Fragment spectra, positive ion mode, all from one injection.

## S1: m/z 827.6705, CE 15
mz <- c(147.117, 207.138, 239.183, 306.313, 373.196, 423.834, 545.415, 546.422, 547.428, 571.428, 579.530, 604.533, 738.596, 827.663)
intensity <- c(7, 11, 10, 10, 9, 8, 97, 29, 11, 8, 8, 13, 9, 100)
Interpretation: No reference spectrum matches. Formula: undetermined. Small ions: 147.117 C11H15+. The spectrum may be mixed. It comes off at 640 s.

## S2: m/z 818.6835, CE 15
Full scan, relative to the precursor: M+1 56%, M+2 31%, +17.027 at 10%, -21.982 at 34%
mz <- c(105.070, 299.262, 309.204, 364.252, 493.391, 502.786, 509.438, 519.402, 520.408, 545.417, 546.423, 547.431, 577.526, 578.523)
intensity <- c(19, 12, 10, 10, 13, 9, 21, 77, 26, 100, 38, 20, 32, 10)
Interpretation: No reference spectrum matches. Formula: undetermined. Small ions: 105.070 C8H9+. It comes off at 652 s.

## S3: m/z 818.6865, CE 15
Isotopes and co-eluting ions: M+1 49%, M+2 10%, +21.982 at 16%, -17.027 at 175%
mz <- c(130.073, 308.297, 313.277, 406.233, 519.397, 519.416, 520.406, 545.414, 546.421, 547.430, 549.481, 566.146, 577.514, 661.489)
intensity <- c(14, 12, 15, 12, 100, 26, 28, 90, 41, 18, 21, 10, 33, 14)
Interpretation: Ion formula probably C50H92NO7+. This spectrum alone may not be enough to confirm it. Some main peaks are unassigned, so the spectrum may be mixed. It comes off at 685 s.

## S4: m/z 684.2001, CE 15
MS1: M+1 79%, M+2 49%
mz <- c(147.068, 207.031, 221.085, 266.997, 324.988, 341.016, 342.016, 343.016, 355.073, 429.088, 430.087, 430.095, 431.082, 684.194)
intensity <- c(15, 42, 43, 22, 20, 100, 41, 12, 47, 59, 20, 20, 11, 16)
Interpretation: Reads as siloxane background ion. A better scan would help confirm this. It comes off at 698 s.

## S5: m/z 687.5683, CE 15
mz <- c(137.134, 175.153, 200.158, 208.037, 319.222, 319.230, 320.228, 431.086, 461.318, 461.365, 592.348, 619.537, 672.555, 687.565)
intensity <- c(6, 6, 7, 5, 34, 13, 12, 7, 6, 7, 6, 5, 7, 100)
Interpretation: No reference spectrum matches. Formula: undetermined. Small ions: 137.134 C10H17+. The spectrum may be mixed. It comes off at 708 s.

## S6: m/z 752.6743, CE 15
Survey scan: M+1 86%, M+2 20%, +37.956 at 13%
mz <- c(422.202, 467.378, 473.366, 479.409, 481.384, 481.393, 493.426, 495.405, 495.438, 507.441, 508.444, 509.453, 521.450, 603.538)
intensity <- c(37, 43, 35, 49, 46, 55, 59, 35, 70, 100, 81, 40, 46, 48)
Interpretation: Ion formula probably C46H90NO6+. It comes off at 716 s.

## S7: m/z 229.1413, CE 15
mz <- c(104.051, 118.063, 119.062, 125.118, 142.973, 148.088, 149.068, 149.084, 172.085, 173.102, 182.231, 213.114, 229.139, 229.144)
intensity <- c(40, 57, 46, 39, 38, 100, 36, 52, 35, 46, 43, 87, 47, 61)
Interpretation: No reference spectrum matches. Formula: undetermined. Small ions: 173.102 C6H13N4O2+. It comes off at 755 s.

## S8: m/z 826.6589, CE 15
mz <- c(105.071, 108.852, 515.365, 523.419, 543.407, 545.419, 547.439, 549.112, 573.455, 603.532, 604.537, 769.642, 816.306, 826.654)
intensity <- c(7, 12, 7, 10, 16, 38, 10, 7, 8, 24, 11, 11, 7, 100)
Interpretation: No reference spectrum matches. Formula: undetermined. Small ions: 105.071 C8H9+. The spectrum may be mixed. It comes off at 760 s.

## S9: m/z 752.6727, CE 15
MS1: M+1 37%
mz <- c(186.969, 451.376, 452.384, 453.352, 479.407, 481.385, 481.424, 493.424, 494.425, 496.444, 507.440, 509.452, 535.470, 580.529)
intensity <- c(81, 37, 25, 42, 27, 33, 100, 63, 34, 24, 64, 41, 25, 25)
label <- c(NA, "C28H51O4+", NA, NA, "C30H55O4+", "C29H53O5+", "C30H57O4+", "C31H57O4+", "C30H56NO4+", NA, "C32H59O4+", NA, "C34H63O4+", "C36H70NO4+ loss of C10H20O2")
Interpretation: Ion formula probably C46H90NO6+. Likely class: Glycerolipids. It comes off at 771 s.

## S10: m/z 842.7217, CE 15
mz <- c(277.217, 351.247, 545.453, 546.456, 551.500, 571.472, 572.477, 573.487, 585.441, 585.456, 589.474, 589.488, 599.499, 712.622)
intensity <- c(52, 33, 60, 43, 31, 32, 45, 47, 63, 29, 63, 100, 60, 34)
label <- c("C18H29O2+", NA, "C35H61O4+", "C34H60NO4+", "C35H67O4+", "C37H63O4+", NA, "C37H65O4+", NA, "C37H61O5+", NA, "C37H65O5+", NA, "C46H82NO4+ loss of C7H14O2")
Interpretation: Ion formula probably C53H96NO6+. Likely class: Glycerolipids. The spectrum may be mixed. It comes off at 772 s.

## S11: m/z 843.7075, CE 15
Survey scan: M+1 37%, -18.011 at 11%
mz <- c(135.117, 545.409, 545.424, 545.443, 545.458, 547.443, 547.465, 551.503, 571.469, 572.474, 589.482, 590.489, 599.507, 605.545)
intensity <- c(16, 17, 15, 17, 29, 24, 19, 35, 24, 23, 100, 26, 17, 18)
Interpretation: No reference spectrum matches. Formula: undetermined. Small ions: 135.117 C10H15+. It comes off at 783 s.

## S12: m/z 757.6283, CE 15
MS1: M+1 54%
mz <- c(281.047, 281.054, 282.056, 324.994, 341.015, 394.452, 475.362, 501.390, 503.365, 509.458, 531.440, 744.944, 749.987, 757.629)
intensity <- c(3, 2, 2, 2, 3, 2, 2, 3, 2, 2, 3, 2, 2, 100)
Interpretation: Ion formula probably C46H86NaO6+. Another ion of the same compound would help confirm this. It comes off at 791 s.

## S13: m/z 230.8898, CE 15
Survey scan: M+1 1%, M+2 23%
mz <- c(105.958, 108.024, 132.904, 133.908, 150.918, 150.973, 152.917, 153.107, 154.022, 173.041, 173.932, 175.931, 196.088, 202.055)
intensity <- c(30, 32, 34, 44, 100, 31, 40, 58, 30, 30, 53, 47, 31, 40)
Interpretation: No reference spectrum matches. Formula: undetermined. It comes off at 808 s.

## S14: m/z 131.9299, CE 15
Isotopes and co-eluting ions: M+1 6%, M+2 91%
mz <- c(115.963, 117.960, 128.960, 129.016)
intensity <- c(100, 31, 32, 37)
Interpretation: Reads as inorganic or metal-containing ion. A better scan would help confirm this. It comes off at 809 s.

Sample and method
Acquired on: Waters SYNAPT G2-S
